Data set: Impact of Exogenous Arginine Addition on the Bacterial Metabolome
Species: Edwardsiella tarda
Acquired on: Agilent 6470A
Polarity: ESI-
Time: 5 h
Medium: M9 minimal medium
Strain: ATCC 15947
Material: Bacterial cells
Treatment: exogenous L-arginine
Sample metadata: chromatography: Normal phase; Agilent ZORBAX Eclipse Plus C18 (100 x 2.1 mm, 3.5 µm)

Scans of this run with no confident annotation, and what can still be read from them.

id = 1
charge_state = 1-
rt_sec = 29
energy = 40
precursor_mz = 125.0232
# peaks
53.0021  4 = C3HO- (loss of C3H4O2)
67.0173  4
68.9970  11 = C3HO2- (loss of C3H4O)
69.0334  28 = C4H5O- (loss of C2O2)
81.0331  5 = C5H5O- (loss of CO2)
82.0286  16
83.0122  5
84.0441  7
95.0125  5 = C5H3O2- (loss of CH2O)
96.0082  4
96.9919  31 = C4HO3- (loss of C2H4)
97.0283  39 = C5H5O2- (loss of CO)
97.0644  5
97.9997  13 = C4H2O3-•
98.0231  4
109.9997  31
110.0233  5
125.0233  100 = C6H5O3- precursor
Call: Likely formula C6H6O3 ([M-H]-, ion C6H5O3-).
Chance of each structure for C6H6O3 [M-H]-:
Hydroxyquinol, Oc1ccc(O)c(O)c1 (0.12)
not listed (0.88)

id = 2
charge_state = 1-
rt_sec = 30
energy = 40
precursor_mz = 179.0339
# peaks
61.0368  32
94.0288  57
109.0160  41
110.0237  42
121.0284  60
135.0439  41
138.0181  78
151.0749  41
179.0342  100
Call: Tentative composition C9H7O4-. The spectrum may be mixed.

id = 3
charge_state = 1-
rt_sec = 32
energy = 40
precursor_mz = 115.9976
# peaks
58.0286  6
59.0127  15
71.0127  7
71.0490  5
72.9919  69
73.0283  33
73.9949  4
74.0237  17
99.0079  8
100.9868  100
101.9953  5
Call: Precursor loses HNCO to 72.9919. The spectrum may be mixed.
